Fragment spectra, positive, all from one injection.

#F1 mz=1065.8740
strong (>30%): 83.086 [C6H11+] 85.101 [C6H13+] 97.101 [C7H13+] 111.117 [C8H15+] 353.378 [C24H49O+]
medium (5-30%): 95.085 [C7H11+] 99.117 [C7H15+] 125.132 [C9H17+] 139.148 [C10H19+] 145.049 [C6H9O4+] 153.164 [C11H21+]
weak (<5%): 81.070 [C6H9+] 85.028 [C4H5O2+] 113.133 [C8H17+] 123.145 191.146 757.258 775.539
-> Likely formula C30H60O7 ([2M+H]+, ion C60H121O14+). Another ion of the same compound would help confirm this. RT = 8.4 min

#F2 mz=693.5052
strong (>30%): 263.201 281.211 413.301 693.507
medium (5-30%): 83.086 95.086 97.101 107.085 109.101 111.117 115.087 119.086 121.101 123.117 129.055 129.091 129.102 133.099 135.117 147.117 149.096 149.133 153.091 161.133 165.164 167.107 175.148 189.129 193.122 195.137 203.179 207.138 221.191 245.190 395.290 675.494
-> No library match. Formula candidates: C39H69N2O8+ 0.83. Top candidate: [M+H]+ of C39H68N2O8. Assuming C39H69N2O8+: fragment formulas: 675.494 C39H67N2O7+, 413.301 C22H41N2O5+, 395.290 C22H39N2O4+, 281.211 C17H29O3+, 263.201 C17H27O2+, 245.190 C17H25O+, 221.191 C15H25O+, 207.138 C13H19O2+, 203.179 C15H23+, 195.137 C12H19O2+, 193.122 C12H17O2+, 175.148 C13H19+, 167.107 C10H15O2+, 165.164 C12H21+, 161.133 C12H17+, 153.091 C9H13O2+, 149.133 C11H17+, 149.096 C10H13O+, 147.117 C11H15+, 135.117 C10H15+, 129.102 C6H13N2O+, 129.091 C7H13O2+, 129.055 C6H9O3+, 123.117 C9H15+, 121.101 C9H13+, 119.086 C9H11+, 115.087 C5H11N2O+, 111.117 C8H15+, 109.101 C8H13+, 107.085 C8H11+, 97.101 C7H13+, 95.086 C7H11+, 83.086 C6H11+. RT = 8.8 min

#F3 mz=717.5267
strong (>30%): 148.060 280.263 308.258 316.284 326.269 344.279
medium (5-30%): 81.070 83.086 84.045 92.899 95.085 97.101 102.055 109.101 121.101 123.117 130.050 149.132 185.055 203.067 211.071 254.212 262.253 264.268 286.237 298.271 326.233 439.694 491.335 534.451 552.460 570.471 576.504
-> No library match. Formula candidates: C38H73N2O10+ 0.14. By mass alone: 149.132 C11H17+, 130.050 C5H8NO3+, 123.117 C9H15+, 121.101 C9H13+, 109.101 C8H13+, 102.055 C4H8NO2+, 97.101 C7H13+, 95.085 C7H11+, 84.045 C4H6NO+, 83.086 C6H11+, 81.070 C6H9+. Often a marker: 84.045 (glutamate or glutamine fragment); isomers are possible. RT = 8.9 min

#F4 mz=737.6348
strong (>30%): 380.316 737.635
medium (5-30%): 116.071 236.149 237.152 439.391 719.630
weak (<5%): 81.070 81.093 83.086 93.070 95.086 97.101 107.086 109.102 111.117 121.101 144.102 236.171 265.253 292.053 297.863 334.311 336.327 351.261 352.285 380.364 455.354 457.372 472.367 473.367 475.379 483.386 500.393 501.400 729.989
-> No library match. No confident formula. By mass alone: 144.102 C7H14NO2+, 116.071 C5H10NO2+, 97.101 C7H13+, 95.086 C7H11+, 83.086 C6H11+, 81.070 C6H9+. RT = 9.0 min

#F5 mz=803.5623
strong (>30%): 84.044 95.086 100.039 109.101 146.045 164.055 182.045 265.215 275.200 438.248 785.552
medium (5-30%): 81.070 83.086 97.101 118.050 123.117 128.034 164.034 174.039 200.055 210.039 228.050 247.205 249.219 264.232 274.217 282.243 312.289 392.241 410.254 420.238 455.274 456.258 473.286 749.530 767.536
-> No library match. No confident formula. Losses from the precursor: H2O to 785.552, 3 H2O to 749.530. By mass alone: 128.034 C5H6NO3+, 123.117 C9H15+, 118.050 C4H8NO3+, 109.101 C8H13+, 100.039 C4H6NO2+, 97.101 C7H13+, 95.086 C7H11+, 84.044 C4H6NO+, 83.086 C6H11+, 81.070 C6H9+. Often a marker: 84.044 (glutamate or glutamine fragment); isomers are possible. RT = 9.0 min

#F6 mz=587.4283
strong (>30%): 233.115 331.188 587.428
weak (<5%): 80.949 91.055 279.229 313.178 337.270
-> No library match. Formula candidates: C34H60NaO6+ 0.21. RT = 9.1 min

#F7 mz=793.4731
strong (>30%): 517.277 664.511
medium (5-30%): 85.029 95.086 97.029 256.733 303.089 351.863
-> Ion formula probably C43H69O13+. RT = 9.1 min

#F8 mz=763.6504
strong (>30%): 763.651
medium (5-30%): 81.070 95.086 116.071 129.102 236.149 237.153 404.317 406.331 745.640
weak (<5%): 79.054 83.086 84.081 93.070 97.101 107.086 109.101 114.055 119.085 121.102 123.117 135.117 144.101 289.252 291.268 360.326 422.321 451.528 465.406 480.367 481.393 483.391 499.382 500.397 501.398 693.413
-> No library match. No confident formula. Losses from the precursor: H2O to 745.640. By mass alone: 135.117 C10H15+, 129.102 C6H13N2O+, 123.117 C9H15+, 121.102 C9H13+, 119.085 C9H11+, 116.071 C5H10NO2+, 114.055 C5H8NO2+, 109.101 C8H13+, 107.086 C8H11+, 97.101 C7H13+, 95.086 C7H11+, 93.070 C7H9+, 84.081 C5H10N+, 83.086 C6H11+, 81.070 C6H9+, 79.054 C6H7+. Often a marker: 84.081 (lysine or pipecolate immonium); isomers are possible. RT = 9.1 min

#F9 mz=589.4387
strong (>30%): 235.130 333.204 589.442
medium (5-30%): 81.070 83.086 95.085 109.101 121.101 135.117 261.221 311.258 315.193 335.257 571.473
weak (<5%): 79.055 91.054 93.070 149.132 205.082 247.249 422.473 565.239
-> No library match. No confident formula. By mass alone: 135.117 C10H15+, 121.101 C9H13+, 109.101 C8H13+, 95.085 C7H11+, 83.086 C6H11+, 81.070 C6H9+. RT = 9.1 min

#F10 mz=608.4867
strong (>30%): 91.054 [C7H7+] 105.070 [C8H9+] 119.085 [C9H11+] 131.085 [C10H11+] 133.101 [C10H13+] 147.117 [C11H15+] 149.096 [C10H13O+] 157.101 [C12H13+] 175.112 [C12H15O+] 193.122 [C12H17O2+] 273.185 [C18H25O2+]
medium (5-30%): 79.054 [C6H7+] 81.070 [C6H9+] 93.070 [C7H9+] 95.085 [C7H11+] 97.065 [C6H9O+] 107.086 [C8H11+] 109.065 [C7H9O+] 117.070 [C9H9+] 121.101 [C9H13+] 123.081 [C8H11O+] 129.070 [C10H9+] 137.096 [C9H13O+] 145.101 [C11H13+] 147.080 [C10H11O+] 161.096 [C11H13O+] 161.133 [C12H17+] 163.112 [C11H15O+] 165.127 [C11H17O+] 167.107 [C10H15O2+] 171.117 [C13H15+] 237.164 [C18H21+] 255.174 [C18H23O+] 265.254 [C18H33O+] 291.195 [C18H27O3+] 608.488 [C34H67NNaO6+ precursor]
-> Tentatively the lipid Cer 34:1;O5 (C34H67NO6, [M+Na]+). Another ion of the same compound would help confirm this. RT = 9.2 min

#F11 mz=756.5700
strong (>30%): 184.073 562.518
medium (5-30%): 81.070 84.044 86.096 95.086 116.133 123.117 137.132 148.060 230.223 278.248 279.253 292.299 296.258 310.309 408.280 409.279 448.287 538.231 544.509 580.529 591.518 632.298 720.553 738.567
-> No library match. No confident formula. By mass alone: 137.132 C10H17+, 123.117 C9H15+, 95.086 C7H11+, 86.096 C5H12N+, 84.044 C4H6NO+, 81.070 C6H9+. RT = 9.2 min

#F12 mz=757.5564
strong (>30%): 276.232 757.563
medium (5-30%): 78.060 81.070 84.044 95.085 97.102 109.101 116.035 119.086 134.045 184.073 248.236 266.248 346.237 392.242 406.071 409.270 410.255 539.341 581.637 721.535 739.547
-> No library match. No confident formula. Losses from the precursor: H2O to 739.547, 2 H2O to 721.535. By mass alone: 119.086 C9H11+, 116.035 C4H6NO3+, 109.101 C8H13+, 97.102 C7H13+, 95.085 C7H11+, 84.044 C4H6NO+, 81.070 C6H9+. Often a marker: 84.044 (glutamate or glutamine fragment); isomers are possible. RT = 9.3 min

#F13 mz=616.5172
strong (>30%): 84.044 [C4H6NO+] 102.055 [C4H8NO2+] 326.269 [C19H36NO3+] 598.504 [C35H68NO6+ (H2O lost)]
medium (5-30%): 81.070 [C6H9+] 83.086 [C6H11+] 85.028 [C4H5O2+] 95.085 [C7H11+] 97.101 [C7H13+] 98.060 [C5H8NO+] 114.055 [C5H8NO2+] 116.070 [C5H10NO2+] 128.071 [C6H10NO2+] 132.065 [C5H10NO3+] 248.237 [C17H30N+] 272.258 [C16H34NO2+] 290.248 [C19H32NO+] 308.258 [C19H34NO2+] 333.202 334.207 344.279 [C19H38NO4+] 354.299 [C21H40NO3+] 356.281 580.490
weak (<5%): 111.117 121.101 [C9H13+] 138.853 153.813 233.114 244.228 [C14H30NO2+] 281.250 283.212 291.231 294.242 [C18H32NO2+] 309.242 [C19H33O3+] 336.288 [C21H38NO2+]
-> Likely formula C35H69NO7 ([M+H]+, ion C35H70NO7+). RT = 9.4 min

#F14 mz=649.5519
strong (>30%): 115.086 [C5H11N2O+] 649.550 [C39H73N2O5+ precursor]
medium (5-30%): 116.071 [C5H10NO2+] 349.284 [C21H37N2O2+] 359.306 [C23H39N2O+] 367.295 [C21H39N2O3+] 377.317 [C23H41N2O2+] 395.326 [C23H43N2O3+]
weak (<5%): 81.070 [C6H9+] 95.086 103.138 159.075 379.067 382.890 444.711 631.538
-> Likely formula C39H72N2O5 ([M+H]+, ion C39H73N2O5+). Class: Fatty Acyls. RT = 9.7 min.
Candidates for C39H72N2O5 [M+H]+, with the chance of each: CCCCCCC=CCCCCCCCC(=O)OC(C=CCCCCCCCC)CCCCCCC(=O)NC(CCCN)C(=O)O: 0.30 | CCCCCCC=CC(CCCCCCC(=O)NC(CCCN)C(=O)O)OC(=O)CCCCCCCC=CCCCCCCCC: 0.06 | other: 0.64

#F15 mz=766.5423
strong (>30%): 311.258 [C19H35O3+]
medium (5-30%): 81.070 [C6H9+] 83.086 [C6H11+] 93.070 [C7H9+] 95.085 [C7H11+] 97.101 [C7H13+] 109.101 [C8H13+] 121.101 [C9H13+] 135.117 [C10H15+] 175.148 [C13H19+] 241.195 [C18H25+] 259.205 [C18H27O+] 333.242 [C21H33O3+]
weak (<5%): 79.054 [C6H7+] 91.054 [C7H7+] 97.065 105.070 107.086 [C8H11+] 119.086 123.117 129.055 131.085 [C10H11+] 133.101 [C10H13+] 145.101 147.117 149.132 [C11H17+] 159.117 [C12H15+] 161.133 [C12H17+] 163.148 171.117 173.132 185.133 219.211 237.221 309.242 569.456
-> Ion formula probably C43H77NO8P+. This scan alone may not settle the call. RT = 9.8 min

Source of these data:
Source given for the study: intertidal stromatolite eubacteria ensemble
Mass spectrometer: Q Exactive
Preparation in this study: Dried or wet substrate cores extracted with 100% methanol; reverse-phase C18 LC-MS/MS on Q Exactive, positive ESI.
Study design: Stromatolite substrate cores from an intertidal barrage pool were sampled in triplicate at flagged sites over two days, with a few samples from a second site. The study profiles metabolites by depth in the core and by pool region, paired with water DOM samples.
Run details: extract: methanol (100%); setting: Inflow of pool; core depth: bottom; method: C18 reverse phase, positive ESI, Q Exactive; material: stromatolite substrate core; time: day 2
Title: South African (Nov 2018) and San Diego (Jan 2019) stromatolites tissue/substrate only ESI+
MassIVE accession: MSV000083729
